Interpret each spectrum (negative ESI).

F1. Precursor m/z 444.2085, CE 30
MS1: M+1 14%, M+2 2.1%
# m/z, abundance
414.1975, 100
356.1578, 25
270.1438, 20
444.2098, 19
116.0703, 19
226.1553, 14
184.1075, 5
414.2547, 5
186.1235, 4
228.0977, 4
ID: Neutral losses: CH2O to 414.1975. Observed at 525 s.

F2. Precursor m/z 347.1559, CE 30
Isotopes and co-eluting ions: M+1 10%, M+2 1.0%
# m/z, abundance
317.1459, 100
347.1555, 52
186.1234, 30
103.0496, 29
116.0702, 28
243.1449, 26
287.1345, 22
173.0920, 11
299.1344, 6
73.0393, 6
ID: Neutral losses: C2H4O2 to 287.1345. Observed at 531 s.

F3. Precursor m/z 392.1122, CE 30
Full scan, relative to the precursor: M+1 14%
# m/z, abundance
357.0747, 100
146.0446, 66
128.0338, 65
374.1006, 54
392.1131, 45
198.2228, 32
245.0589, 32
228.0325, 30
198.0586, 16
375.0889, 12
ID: Neutral losses: H2O to 374.1006, H2O + NH3 to 357.0747. Formula candidates: C14H22N3O8S- (score 0.62, explains 78%). Top candidate: [M-H]- of C14H23N3O8S. If C14H22N3O8S-: peaks explained: 374.1006 C14H20N3O7S-, 357.0747 C14H17N2O7S-, 245.0589 C9H13N2O4S-, 228.0325 C9H10NO4S-, 146.0446 C5H8NO4-, 128.0338 C5H6NO3-. Observed at 529 s.

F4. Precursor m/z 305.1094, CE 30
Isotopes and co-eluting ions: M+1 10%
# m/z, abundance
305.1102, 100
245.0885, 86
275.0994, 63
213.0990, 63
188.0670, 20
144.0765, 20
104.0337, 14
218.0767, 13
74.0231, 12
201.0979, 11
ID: Neutral losses: C2H4O2 to 245.0885. Formula candidates: C8H22N2O8P- (score 0.15, explains 96%). Observed at 583 s.

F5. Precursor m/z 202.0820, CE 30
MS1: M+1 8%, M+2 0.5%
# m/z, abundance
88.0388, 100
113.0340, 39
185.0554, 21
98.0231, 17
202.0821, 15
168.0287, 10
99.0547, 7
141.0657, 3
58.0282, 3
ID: The ion is C7H12N3O4-. Class: Carboxylic acids and derivatives. A better scan would help confirm this. Estimated probability 0.96. Observed at 541 s.
Peak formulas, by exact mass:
88.0388 C3H6NO2-
98.0231 C4H4NO2-
99.0547 C4H7N2O-
113.0340 C4H5N2O2-
185.0554 C7H9N2O4-
202.0821 C7H12N3O4- precursor

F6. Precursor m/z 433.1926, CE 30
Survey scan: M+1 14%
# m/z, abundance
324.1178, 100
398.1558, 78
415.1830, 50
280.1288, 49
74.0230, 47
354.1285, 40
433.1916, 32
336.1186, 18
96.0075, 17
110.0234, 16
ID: Ion C17H29N4O9-, likely [M+HCOO]- of C16H28N4O7; structure open. Another ion of the same compound would help confirm this. Estimated probability 0.77. Observed at 539 s.
Peak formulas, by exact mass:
74.0230 C2H4NO2-
96.0075 C4H2NO2-
110.0234 C5H4NO2-
324.1178 C14H18N3O6-
336.1186 C15H18N3O6-
354.1285 C15H20N3O7-
398.1558 C17H24N3O8-
433.1916 C17H29N4O9- precursor

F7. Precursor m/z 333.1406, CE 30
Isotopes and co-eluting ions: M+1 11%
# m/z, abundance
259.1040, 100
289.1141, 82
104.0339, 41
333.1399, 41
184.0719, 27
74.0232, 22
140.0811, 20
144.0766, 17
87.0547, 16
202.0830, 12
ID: Best ion formula, uncertain: C12H21N4O7-. Another ion of the same compound would help confirm this. Estimated probability 0.68. Observed at 572 s.
Peak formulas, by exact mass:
74.0232 C2H4NO2-
87.0547 C3H7N2O-
104.0339 C3H6NO3-
140.0811 C6H10N3O-
144.0766 C5H10N3O2-
333.1399 C12H21N4O7- precursor

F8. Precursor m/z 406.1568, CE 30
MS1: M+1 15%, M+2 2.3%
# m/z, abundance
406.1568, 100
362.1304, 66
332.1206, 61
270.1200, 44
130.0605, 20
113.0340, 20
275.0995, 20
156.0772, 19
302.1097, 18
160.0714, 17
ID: Formula candidates: C12H29N3O10P- (score 0.39, explains 100%). Observed at 581 s.

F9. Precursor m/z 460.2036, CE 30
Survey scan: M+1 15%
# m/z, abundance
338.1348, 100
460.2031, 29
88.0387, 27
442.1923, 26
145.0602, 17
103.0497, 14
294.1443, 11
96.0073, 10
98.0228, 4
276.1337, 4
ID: Neutral losses: H2O to 442.1923. Formula candidates: C24H28F2N3O4- (score 0.22, explains 96%); C23H30N3O7- (score 0.13, explains 96%). Observed at 535 s.

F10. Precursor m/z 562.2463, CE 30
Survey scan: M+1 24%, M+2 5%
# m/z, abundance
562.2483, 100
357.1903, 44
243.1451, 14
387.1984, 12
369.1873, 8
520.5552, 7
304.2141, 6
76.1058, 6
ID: Formula candidates: C25H40NO13- (score 0.43, explains 79%). Observed at 564 s.

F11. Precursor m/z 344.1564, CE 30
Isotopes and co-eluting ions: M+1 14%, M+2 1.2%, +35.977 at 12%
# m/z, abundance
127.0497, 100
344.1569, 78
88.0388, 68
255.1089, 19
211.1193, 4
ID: Best ion formula, uncertain: C13H22N5O6-. Estimated probability 0.51. Observed at 558 s.
Possible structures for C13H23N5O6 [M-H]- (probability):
Gln-Gln-Ala, CC(NC(=O)C(CCC(N)=O)NC(=O)C(N)CCC(N)=O)C(=O)O, p=16%
Ala-Gln-Gln, CC(N)C(=O)NC(CCC(N)=O)C(=O)NC(CCC(N)=O)C(=O)O, p=5%
not listed, p=79%
Peak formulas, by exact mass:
88.0388 C3H6NO2-
127.0497 C5H7N2O2-
344.1569 C13H22N5O6- precursor

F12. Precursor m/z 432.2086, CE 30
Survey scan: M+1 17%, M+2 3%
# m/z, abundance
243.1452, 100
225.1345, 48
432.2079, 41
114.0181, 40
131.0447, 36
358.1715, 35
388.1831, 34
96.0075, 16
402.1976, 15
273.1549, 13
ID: Neutral losses: CH2O to 402.1976. Observed at 550 s.

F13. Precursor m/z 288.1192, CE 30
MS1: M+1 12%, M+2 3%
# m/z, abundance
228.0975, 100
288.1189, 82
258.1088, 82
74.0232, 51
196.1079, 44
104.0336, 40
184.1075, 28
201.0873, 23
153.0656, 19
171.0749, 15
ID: Best ion formula, uncertain: C11H18N3O6-. Estimated probability 0.79. Observed at 553 s.
Peak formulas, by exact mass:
74.0232 C2H4NO2-
104.0336 C3H6NO3-
153.0656 C7H9N2O2-
171.0749 C7H11N2O3-
184.1075 C8H14N3O2-
196.1079 C9H14N3O2-
201.0873 C8H13N2O4-
228.0975 C9H14N3O4-
258.1088 C10H16N3O5-
288.1189 C11H18N3O6- precursor

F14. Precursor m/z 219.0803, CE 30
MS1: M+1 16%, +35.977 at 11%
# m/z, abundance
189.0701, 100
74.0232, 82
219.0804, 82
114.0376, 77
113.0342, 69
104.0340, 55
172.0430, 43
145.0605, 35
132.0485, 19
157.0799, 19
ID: The ion is C7H12N3O5-. What was isolated is the M+1 isotope of that ion. Observed at 573 s.

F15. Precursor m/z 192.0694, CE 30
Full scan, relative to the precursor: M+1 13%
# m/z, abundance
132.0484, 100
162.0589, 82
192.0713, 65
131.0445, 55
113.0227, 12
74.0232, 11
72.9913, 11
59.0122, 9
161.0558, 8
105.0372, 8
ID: Best ion formula, uncertain: C6H11N2O5-. What was isolated is the M+1 isotope of that ion. Observed at 572 s.

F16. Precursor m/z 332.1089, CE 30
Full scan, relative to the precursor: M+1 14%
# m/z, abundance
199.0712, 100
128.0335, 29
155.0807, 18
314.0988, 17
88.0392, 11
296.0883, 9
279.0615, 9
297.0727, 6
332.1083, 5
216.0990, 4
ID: Best ion formula, uncertain: C12H18N3O8-. Estimated probability 0.61. Observed at 564 s.
Possible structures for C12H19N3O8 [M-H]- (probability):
Cartalax, CC(N)C(=O)NC(CCC(=O)O)C(=O)NC(CC(=O)O)C(=O)O, p=17%
Asp-Glu-Ala, CC(NC(=O)C(CCC(=O)O)NC(=O)C(N)CC(=O)O)C(=O)O, p=12%
Glu-Ala-Asp, CC(NC(=O)C(N)CCC(=O)O)C(=O)NC(CC(=O)O)C(=O)O, p=11%
Asp-Ala-Glu, CC(NC(=O)C(N)CC(=O)O)C(=O)NC(CCC(=O)O)C(=O)O, p=3%
not listed, p=57%
Peak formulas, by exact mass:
88.0392 C3H6NO2-
128.0335 C5H6NO3-
155.0807 C7H11N2O2-
199.0712 C8H11N2O4-
279.0615 C12H11N2O6-
332.1083 C12H18N3O8- precursor

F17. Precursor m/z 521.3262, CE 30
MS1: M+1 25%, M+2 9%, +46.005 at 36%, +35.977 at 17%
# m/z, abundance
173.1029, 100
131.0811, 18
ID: Unknown. Observed at 577 s.

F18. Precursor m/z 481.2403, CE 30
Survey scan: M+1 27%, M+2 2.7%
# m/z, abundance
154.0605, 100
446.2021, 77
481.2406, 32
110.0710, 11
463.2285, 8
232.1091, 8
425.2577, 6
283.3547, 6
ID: Neutral losses: H2O + NH3 to 446.2021. Observed at 539 s.

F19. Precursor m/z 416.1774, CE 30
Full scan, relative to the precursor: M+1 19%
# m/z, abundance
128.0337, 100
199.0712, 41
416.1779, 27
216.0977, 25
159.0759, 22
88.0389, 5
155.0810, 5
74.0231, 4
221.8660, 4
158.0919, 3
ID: Best ion formula, uncertain: C16H26N5O8-. Another ion of the same compound would help confirm this. Estimated probability 0.67. Observed at 536 s.
Peak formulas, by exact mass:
74.0231 C2H4NO2-
88.0389 C3H6NO2-
128.0337 C5H6NO3-
155.0810 C7H11N2O2-
159.0759 C6H11N2O3-
199.0712 C8H11N2O4-
216.0977 C8H14N3O4-
416.1779 C16H26N5O8- precursor

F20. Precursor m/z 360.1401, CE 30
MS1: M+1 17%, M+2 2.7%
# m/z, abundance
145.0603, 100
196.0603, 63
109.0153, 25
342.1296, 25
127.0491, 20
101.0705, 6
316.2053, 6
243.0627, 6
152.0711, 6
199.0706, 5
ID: Best ion formula, uncertain: C14H22N3O8-. Estimated probability 0.51. Observed at 542 s.
Possible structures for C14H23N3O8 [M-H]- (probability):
Glu-Asp-Val, CC(C)C(NC(=O)C(CC(=O)O)NC(=O)C(N)CCC(=O)O)C(=O)O, p=34%
not listed, p=66%
Peak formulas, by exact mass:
101.0705 C4H9N2O-
109.0153 C5H3NO2-•
127.0491 C5H7N2O2-
145.0603 C5H9N2O3-
152.0711 C8H10NO2-
196.0603 C9H10NO4-
199.0706 C8H11N2O4-
342.1296 C14H20N3O7-

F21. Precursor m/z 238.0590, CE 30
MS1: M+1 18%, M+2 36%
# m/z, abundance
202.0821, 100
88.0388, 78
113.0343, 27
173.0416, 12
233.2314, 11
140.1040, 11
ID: Neutral losses: HCl to 202.0821. Formula candidates: C7H13ClN3O4- (score 0.17, explains 80%). Observed at 540 s.

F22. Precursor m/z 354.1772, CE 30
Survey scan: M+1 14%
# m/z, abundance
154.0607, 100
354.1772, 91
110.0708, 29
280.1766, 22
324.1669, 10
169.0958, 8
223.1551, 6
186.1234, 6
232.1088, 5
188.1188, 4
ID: Tentatively CC(C)CC(NC(=O)C(N)CO)C(=O)NC(Cc1cnc[nH]1)C(=O)O or a related isomer (C15H25N5O5, [M-H]-). Estimated probability 0.50. Observed at 557 s.
Possible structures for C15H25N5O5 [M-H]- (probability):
CCC(C)C(NC(=O)C(N)CO)C(=O)NC(Cc1cnc[nH]1)C(=O)O, p=27%
CC(C)CC(NC(=O)C(N)CO)C(=O)NC(Cc1cnc[nH]1)C(=O)O, p=19%
CC(C)CC(N)C(=O)NC(CO)C(=O)NC(Cc1cnc[nH]1)C(=O)O, p=8%
CCC(C)C(N)C(=O)NC(CO)C(=O)NC(Cc1cnc[nH]1)C(=O)O, p=5%
CC(C)C(N)C(=O)NC(C(=O)NC(Cc1cnc[nH]1)C(=O)O)C(C)O, p=3%
not listed, p=38%
Peak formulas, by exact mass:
110.0708 C5H8N3-
154.0607 C6H8N3O2-
169.0958 C8H13N2O2-
186.1234 C8H16N3O2-
223.1551 C11H19N4O-
354.1772 C15H24N5O5- precursor

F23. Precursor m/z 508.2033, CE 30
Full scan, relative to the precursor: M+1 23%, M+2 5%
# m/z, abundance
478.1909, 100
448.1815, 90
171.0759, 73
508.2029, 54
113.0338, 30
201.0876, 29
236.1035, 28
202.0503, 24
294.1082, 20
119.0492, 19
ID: Neutral losses: CH2O to 478.1909, C2H4O2 to 448.1815. Observed at 543 s.

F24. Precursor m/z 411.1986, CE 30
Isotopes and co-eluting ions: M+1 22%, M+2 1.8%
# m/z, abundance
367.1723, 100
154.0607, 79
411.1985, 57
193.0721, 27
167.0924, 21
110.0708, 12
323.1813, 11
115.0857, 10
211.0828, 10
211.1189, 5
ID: Ion C17H27N6O6-, likely [M-H]- of C17H28N6O6; structure open. Estimated probability 0.76. Observed at 575 s.
Peak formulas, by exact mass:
110.0708 C5H8N3-
115.0857 C5H11N2O-
154.0607 C6H8N3O2-
167.0924 C7H11N4O-
211.1189 C9H15N4O2-
323.1813 C14H23N6O3-
367.1723 C15H23N6O5-
411.1985 C17H27N6O6- precursor

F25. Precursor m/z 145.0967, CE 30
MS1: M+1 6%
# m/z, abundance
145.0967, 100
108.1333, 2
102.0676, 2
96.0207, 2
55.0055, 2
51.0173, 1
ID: Best ion formula, uncertain: C6H13N2O2-. Observed at 583 s.

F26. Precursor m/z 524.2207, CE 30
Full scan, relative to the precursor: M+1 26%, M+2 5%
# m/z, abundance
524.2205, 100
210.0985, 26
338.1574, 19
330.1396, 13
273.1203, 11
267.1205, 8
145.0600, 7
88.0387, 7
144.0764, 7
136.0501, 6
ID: Unassigned. Observed at 583 s.

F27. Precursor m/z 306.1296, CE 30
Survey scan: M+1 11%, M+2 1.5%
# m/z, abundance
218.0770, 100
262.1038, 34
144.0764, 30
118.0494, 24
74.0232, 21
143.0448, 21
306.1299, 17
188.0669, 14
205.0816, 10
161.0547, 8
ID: Best ion formula, uncertain: C11H20N3O7-. Another ion of the same compound would help confirm this. Estimated probability 0.71. Observed at 559 s.
Peak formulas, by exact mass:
74.0232 C2H4NO2-
118.0494 C4H8NO3-
143.0448 C5H7N2O3-
144.0764 C5H10N3O2-
161.0547 C5H9N2O4-
205.0816 C7H13N2O5-
218.0770 C7H12N3O5-
306.1299 C11H20N3O7- precursor

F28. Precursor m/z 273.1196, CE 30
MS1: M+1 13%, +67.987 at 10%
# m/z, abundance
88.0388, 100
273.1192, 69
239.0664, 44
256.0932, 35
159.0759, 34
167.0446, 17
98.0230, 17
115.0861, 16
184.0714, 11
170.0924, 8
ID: Tentatively Asn-Ala-Ala, CC(NC(=O)C(C)NC(=O)C(N)CC(N)=O)C(=O)O or a related isomer (C10H18N4O5, [M-H]-). Estimated probability 0.61. Observed at 530 s.
Possible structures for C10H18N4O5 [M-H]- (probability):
Asn-Ala-Ala, CC(NC(=O)C(C)NC(=O)C(N)CC(N)=O)C(=O)O, p=61%
not listed, p=39%
Peak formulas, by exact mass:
88.0388 C3H6NO2-
98.0230 C4H4NO2-
115.0861 C5H11N2O-
159.0759 C6H11N2O3-
167.0446 C7H7N2O3-
170.0924 C7H12N3O2-
184.0714 C7H10N3O3-
256.0932 C10H14N3O5-
273.1192 C10H17N4O5- precursor

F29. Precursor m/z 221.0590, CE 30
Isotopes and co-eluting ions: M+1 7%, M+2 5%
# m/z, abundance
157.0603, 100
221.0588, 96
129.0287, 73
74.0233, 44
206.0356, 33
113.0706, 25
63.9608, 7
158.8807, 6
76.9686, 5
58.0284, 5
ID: Ion C7H13N2O4S-, likely [M-H]- of C7H14N2O4S; structure open. Class: Carboxylic acids and derivatives. Estimated probability 0.90. Observed at 548 s.
Possible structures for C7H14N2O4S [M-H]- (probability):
2-[[(2S)-2-amino-4-methylsulfinylbutanoyl]amino]acetic acid, CS(=O)CCC(N)C(=O)NCC(=O)O (in silico), p=15%
not listed, p=85%
Peak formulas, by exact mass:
58.0284 C2H4NO-
74.0233 C2H4NO2-
76.9686 CHO2S-
113.0706 C5H9N2O-
129.0287 C4H5N2O3-
157.0603 C6H9N2O3-
221.0588 C7H13N2O4S- precursor

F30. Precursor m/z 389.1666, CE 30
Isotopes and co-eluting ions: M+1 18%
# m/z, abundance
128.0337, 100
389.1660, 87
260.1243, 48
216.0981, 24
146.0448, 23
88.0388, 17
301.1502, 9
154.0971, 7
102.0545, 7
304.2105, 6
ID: Neutral losses: C5H7NO3 to 260.1243. Formula candidates: C15H25N4O8- (score 0.24, explains 90%). Observed at 543 s.

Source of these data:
Organism: Homo sapiens
MS platform: Thermo Q Exactive Plus Orbitrap
Sample metadata: method: HILIC, negative mode; material: jejunum lumen supernatant; time: time point 3; factor: Time point 3
Dataset: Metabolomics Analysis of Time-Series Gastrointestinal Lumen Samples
